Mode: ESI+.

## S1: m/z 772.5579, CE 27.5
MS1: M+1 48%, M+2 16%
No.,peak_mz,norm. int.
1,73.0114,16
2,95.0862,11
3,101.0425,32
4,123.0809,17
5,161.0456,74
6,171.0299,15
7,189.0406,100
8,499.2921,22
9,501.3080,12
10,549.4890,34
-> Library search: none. Formula: undetermined. Small ions: 171.0299 C7H7O5+, 123.0809 C8H11O+, 95.0862 C7H11+. RT 849 s.

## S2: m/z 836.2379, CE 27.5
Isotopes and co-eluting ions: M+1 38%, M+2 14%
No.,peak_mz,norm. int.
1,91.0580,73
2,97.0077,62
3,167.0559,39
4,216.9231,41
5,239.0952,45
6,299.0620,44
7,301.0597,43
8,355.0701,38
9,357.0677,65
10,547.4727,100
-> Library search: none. Formula: undetermined. RT 856 s.

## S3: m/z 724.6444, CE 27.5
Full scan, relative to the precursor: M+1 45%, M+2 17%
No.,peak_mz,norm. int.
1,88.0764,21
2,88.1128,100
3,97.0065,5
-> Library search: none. Ranked ion formulas (unconfirmed): C44H86NO6+ 0.72. Small ions: 88.1128 C5H14N+, 88.0764 C4H10NO+. RT 837 s.

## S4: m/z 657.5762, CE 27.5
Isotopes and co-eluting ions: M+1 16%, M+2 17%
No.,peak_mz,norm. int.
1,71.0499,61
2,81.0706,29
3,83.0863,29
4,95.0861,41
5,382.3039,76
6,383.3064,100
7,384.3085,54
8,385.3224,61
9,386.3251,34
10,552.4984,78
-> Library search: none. Formula: undetermined. Small ions: 95.0861 C7H11+, 83.0863 C6H11+, 81.0706 C6H9+, 71.0499 C4H7O+. RT 833 s.

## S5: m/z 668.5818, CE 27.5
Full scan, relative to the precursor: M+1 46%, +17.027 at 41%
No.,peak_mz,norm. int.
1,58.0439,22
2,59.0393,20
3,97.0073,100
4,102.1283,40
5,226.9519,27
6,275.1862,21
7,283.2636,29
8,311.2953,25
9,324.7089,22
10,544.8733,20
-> Best ion formula, uncertain: C40H78NO6+. This scan alone may not settle the call. Much of the strong signal is not assigned to this ion. RT 833 s.

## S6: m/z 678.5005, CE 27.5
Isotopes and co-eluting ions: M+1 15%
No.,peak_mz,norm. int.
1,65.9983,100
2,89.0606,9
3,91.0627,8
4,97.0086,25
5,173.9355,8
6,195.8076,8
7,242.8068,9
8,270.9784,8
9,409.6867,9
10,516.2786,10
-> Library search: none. Formula: undetermined. Small ions: 89.0606 C4H9O2+. RT 839 s.

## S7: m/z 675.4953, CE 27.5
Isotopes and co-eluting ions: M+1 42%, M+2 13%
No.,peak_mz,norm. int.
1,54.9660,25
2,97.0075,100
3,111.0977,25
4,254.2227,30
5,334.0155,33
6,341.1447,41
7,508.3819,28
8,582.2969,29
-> Ion formula C39H72KO6+; adduct and structure open. Another ion of the same compound would help confirm this. Much of the strong signal is not assigned to this ion. RT 838 s.

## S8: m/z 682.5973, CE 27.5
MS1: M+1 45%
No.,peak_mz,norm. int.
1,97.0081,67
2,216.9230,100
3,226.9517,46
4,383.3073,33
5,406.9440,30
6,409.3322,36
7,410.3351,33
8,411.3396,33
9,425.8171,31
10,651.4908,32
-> Reads as inorganic or metal-containing ion. This scan alone may not settle the call. (p = 0.78). RT 840 s.

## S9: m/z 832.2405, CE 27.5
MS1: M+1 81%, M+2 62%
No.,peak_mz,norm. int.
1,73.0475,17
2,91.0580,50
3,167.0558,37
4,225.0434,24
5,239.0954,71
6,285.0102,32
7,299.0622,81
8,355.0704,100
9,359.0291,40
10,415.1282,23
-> Reads as siloxane background ion. (p = 0.95). RT 847 s.

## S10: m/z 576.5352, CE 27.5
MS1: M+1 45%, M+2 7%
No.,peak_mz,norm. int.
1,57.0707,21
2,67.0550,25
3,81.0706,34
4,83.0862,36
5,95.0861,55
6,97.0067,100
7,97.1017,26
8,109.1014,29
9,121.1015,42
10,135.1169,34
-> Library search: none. Formula: undetermined. Small ions: 135.1169 C10H15+, 121.1015 C9H13+, 109.1014 C8H13+, 97.1017 C7H13+, 95.0861 C7H11+, 83.0862 C6H11+, 81.0706 C6H9+, 67.0550 C5H7+. RT 834 s.

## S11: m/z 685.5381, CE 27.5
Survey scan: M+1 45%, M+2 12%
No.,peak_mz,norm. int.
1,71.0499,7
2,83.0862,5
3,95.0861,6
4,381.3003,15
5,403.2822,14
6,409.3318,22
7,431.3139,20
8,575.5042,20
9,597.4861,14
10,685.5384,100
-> Best ion formula, uncertain: C41H74NaO6+. RT 830 s.
Annotated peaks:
  685.5384: C41H74NaO6+ precursor
  597.4861: C37H66NaO4+ loss of C4H8O2
  431.3139: C25H44NaO4+
  409.3318: C25H45O4+
  403.2822: C23H40NaO4+
  381.3003: C23H41O4+
  95.0861: C7H11+
  83.0862: C6H11+
  71.0499: C4H7O+

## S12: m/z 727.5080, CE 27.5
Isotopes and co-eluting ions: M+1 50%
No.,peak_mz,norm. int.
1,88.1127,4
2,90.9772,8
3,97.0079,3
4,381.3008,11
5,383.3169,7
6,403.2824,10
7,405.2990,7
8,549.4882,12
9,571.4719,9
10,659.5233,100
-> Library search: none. Ranked ion formulas (unconfirmed): C37H72N2NaO10+ 0.26. RT 837 s.

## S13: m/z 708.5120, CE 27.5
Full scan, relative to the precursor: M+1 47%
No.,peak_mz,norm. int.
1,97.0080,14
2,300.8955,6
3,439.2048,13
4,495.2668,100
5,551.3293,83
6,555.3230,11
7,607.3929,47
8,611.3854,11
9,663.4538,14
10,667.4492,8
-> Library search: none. Ranked ion formulas (unconfirmed): C44H71NO4P+ 0.30. RT 853 s.

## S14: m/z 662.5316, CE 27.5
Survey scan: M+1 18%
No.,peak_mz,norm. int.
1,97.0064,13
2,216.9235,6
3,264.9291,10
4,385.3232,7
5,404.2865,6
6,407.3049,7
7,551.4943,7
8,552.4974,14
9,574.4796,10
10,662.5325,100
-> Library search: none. Formula: undetermined. RT 842 s.

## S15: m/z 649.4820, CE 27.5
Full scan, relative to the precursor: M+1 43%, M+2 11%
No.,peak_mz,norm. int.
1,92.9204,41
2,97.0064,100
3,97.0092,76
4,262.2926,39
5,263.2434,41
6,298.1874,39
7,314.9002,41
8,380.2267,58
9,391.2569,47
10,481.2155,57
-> Ion formula C37H70KO6+; adduct and structure open. Another ion of the same compound would help confirm this. Much of the strong signal is not assigned to this ion. RT 839 s.

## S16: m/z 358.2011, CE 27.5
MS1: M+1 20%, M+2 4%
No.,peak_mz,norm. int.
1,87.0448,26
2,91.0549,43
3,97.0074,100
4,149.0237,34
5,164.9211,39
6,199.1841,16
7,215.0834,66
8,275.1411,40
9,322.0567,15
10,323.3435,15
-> Best ion formula, uncertain: C21H28NO4+. This scan alone may not settle the call. Much of the strong signal is not assigned to this ion. RT 848 s.

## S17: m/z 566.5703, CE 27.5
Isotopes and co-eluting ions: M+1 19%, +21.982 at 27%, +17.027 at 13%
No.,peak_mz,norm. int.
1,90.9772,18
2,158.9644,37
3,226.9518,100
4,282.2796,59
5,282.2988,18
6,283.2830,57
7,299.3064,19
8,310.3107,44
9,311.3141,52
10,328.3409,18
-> Ion formula C36H73N2O2+; adduct and structure open. The selected precursor is its M+1 isotope peak. RT 834 s.

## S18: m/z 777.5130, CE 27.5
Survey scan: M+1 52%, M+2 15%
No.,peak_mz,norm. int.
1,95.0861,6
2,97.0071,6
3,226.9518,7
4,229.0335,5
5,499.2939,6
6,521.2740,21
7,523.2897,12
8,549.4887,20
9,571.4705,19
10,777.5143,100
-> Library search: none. Formula: undetermined. Small ions: 95.0861 C7H11+. RT 849 s.

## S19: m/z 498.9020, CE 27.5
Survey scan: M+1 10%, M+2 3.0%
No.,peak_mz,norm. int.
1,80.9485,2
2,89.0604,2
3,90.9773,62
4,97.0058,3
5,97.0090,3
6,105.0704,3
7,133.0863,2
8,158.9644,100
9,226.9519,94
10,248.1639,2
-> Likely salt cluster ion: C7H3O10F6Na6+. (p = 0.96). RT 860 s.

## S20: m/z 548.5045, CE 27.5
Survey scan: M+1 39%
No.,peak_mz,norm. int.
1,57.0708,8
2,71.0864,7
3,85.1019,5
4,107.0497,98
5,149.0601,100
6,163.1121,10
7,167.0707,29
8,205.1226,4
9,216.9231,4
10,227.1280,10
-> [M+NH4]+ of C35H62O3; probably Irganox 1076, CCCCCCCCCCCCCCCCCCOC(=O)CCc1cc(C(C)(C)C)c(O)c(C(C)(C)C)c1 or a near isomer. Likely class: Fatty Acyls. (p = 0.83). RT 852 s.
Candidates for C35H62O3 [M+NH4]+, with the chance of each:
  83% Irganox 1076, CCCCCCCCCCCCCCCCCCOC(=O)CCc1cc(C(C)(C)C)c(O)c(C(C)(C)C)c1
  17% other
Annotated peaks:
  205.1226: C13H17O2+
  167.0707: C9H11O3+
  163.1121: C11H15O+
  149.0601: C9H9O2+
  107.0497: C7H7O+
  85.1019: C6H13+
  71.0864: C5H11+
  57.0708: C4H9+

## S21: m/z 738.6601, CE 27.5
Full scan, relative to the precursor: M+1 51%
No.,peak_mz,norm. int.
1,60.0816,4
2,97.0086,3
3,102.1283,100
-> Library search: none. Ranked ion formulas (unconfirmed): C45H88NO6+ 0.75. Small ions: 102.1283 C6H16N+. RT 834 s.

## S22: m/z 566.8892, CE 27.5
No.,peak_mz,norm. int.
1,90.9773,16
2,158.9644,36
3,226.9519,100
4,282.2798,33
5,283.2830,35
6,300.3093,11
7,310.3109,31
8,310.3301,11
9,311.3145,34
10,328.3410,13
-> Likely salt cluster ion: C8O8F12Na5+. (p = 0.82) The spectrum may be mixed. RT 850 s.

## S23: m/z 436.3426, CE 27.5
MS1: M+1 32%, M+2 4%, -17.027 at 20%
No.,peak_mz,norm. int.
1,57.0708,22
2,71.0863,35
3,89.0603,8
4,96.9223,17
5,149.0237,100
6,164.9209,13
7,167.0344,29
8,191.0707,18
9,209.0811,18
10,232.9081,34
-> [M+NH4]+ of C26H42O4; a weak lead is Diisononyl phthalate, CC(C)CCCCCCOC(=O)c1ccccc1C(=O)OCCCCCCC(C)C or something close to it. Likely class: Benzene and substituted derivatives. (p = 0.67). RT 858 s.
Candidates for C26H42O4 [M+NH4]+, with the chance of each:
  26% Diisononyl phthalate, CC(C)CCCCCCOC(=O)c1ccccc1C(=O)OCCCCCCC(C)C
  3% 3-O-pentadecyl 1-O-propyl benzene-1,3-dicarboxylate, CCCCCCCCCCCCCCCOC(=O)c1cccc(C(=O)OCCC)c1
  3% Dinonyl phthalate, CCCCCCCCCOC(=O)c1ccccc1C(=O)OCCCCCCCCC
  3% Octyl decyl phthalate, CCCCCCCCCCOC(=O)c1ccccc1C(=O)OCCCCCCCC
  65% other
Annotated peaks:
  209.0811: C11H13O4+
  191.0707: C11H11O3+
  167.0344: C8H7O4+
  149.0237: C8H5O3+
  71.0863: C5H11+
  57.0708: C4H9+

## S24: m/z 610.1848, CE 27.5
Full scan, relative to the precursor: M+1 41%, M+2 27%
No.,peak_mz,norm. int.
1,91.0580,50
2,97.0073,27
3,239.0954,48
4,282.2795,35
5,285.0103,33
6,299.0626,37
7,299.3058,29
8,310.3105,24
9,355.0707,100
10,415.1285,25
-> Reads as siloxane background ion. (p = 0.95). RT 845 s.

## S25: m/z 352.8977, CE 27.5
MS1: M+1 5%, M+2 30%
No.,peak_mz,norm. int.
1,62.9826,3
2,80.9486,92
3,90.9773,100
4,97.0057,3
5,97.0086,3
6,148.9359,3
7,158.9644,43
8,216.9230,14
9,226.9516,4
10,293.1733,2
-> Reads as inorganic or metal-containing ion. (p = 0.80). RT 853 s.

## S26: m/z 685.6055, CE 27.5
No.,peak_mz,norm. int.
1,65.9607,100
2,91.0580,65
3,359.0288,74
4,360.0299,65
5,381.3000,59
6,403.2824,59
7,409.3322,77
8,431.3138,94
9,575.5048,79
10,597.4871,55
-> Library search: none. Formula: undetermined. The spectrum may be mixed. RT 838 s.

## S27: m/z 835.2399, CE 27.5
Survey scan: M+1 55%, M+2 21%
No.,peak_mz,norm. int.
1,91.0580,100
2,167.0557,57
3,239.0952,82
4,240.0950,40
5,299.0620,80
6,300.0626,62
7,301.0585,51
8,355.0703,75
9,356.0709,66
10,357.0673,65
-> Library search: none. Formula: undetermined. RT 855 s.

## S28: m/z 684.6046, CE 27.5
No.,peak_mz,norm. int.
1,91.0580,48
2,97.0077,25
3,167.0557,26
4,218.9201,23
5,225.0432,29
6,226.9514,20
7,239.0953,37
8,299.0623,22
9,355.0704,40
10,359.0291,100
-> Reads as siloxane background ion. (p = 0.95) The spectrum may be mixed. RT 832 s.

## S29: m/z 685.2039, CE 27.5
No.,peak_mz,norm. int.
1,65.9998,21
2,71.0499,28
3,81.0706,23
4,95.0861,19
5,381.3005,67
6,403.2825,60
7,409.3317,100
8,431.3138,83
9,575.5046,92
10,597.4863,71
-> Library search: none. Formula: undetermined. Small ions: 95.0861 C7H11+, 81.0706 C6H9+, 71.0499 C4H7O+. The spectrum may be mixed. RT 829 s.

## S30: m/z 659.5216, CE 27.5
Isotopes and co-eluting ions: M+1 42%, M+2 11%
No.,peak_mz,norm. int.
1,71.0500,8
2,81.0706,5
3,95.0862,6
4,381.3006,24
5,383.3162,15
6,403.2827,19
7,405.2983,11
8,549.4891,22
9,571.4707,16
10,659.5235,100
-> Best ion formula, uncertain: C39H72NaO6+. RT 835 s.
Annotated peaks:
  659.5235: C39H72NaO6+ precursor
  571.4707: C35H64NaO4+ loss of C4H8O2
  405.2983: C23H42NaO4+
  403.2827: C23H40NaO4+
  383.3162: C23H43O4+
  381.3006: C23H41O4+
  95.0862: C7H11+
  81.0706: C6H9+
  71.0500: C4H7O+

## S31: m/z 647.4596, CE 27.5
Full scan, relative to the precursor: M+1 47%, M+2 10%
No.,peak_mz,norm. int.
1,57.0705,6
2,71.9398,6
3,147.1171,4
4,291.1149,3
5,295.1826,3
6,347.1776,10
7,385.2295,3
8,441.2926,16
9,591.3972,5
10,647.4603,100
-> Tentatively Irgafos 168, CC(C)(C)c1ccc(OP(Oc2ccc(C(C)(C)C)cc2C(C)(C)C)Oc2ccc(C(C)(C)C)cc2C(C)(C)C)c(C(C)(C)C)c1 (C42H63O3P, [M+H]+). Likely class: Benzene and substituted derivatives. (p = 0.61). RT 854 s.
Candidates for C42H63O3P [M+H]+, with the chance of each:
  61% Irgafos 168, CC(C)(C)c1ccc(OP(Oc2ccc(C(C)(C)C)cc2C(C)(C)C)Oc2ccc(C(C)(C)C)cc2C(C)(C)C)c(C(C)(C)C)c1
  7% tris(3,5-ditert-butylphenyl) phosphite, CC(C)(C)c1cc(OP(Oc2cc(C(C)(C)C)cc(C(C)(C)C)c2)Oc2cc(C(C)(C)C)cc(C(C)(C)C)c2)cc(C(C)(C)C)c1
  32% other
Annotated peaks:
  647.4603: C42H64O3P+ precursor
  591.3972: C38H56O3P+ loss of C4H8
  347.1776: C20H28O3P+
  291.1149: C16H20O3P+
  147.1171: C11H15+
  57.0705: C4H9+

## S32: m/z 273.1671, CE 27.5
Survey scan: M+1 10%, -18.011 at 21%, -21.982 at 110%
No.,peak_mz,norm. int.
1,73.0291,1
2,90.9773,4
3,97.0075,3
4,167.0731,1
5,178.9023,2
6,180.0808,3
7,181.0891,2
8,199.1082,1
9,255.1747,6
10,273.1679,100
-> Ion formula C12H26NaO5+; adduct and structure open. Another ion of the same compound would help confirm this. RT 838 s.

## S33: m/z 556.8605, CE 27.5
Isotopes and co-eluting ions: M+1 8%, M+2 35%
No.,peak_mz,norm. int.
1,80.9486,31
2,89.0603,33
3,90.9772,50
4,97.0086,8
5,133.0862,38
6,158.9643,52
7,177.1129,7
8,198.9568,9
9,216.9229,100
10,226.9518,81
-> Reads as inorganic or metal-containing ion. (p = 0.80). RT 829 s.

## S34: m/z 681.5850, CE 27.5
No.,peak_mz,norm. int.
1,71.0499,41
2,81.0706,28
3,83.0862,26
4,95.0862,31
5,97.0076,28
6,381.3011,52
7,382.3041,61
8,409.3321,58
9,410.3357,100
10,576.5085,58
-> Ion formula C41H78NO6+; adduct and structure open. Likely class: Glycerolipids. The selected precursor is its M+1 isotope peak. (p = 0.94). RT 842 s.

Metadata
Sample origin: Homo sapiens
Acquired on: Thermo Q Exactive Orbitrap
Study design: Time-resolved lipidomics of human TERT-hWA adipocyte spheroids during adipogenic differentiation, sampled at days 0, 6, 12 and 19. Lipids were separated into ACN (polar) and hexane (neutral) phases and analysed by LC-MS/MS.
Treatment: adipogenic differentiation cocktail
Extract: hexane phase
Strain: TERT-hWA
Material: Adipocyte spheroids
Method: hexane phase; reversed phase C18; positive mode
Time: day 19
Title: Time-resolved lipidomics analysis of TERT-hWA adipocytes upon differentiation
